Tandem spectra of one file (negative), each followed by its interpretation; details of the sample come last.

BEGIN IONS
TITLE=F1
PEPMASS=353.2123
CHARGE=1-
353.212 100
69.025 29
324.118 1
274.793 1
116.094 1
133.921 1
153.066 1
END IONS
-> Ion formula probably C23H29O3-. A better scan would help confirm this. tR 2094 s. CE 21.5.

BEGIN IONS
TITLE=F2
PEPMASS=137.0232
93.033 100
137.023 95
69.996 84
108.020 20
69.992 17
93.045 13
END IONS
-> Likely inorganic or metal-containing ion. A better scan would help confirm this. Estimated probability 0.78. tR 2095 s. CE 21.5.

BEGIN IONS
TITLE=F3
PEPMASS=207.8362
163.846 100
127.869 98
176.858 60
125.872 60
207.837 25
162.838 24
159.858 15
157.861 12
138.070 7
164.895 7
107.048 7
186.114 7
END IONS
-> Likely inorganic or metal-containing ion. Estimated probability 0.80. The spectrum may be mixed. tR 2095 s. CE 21.5.

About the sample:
Species: Solanum lycopersicum
MS platform: Thermo Q Exactive Plus Orbitrap
Sample metadata: extract: isopropanol/chloroform/methanol lipid extraction; method: C30 reversed phase, negative mode; strain: Moneymaker; material: roots; treatment: hypoxia (48 h waterlogging); chromatography: Reversed phase; Thermo Accucore C30 (150 x 2.1mm,2.6um)
Dataset: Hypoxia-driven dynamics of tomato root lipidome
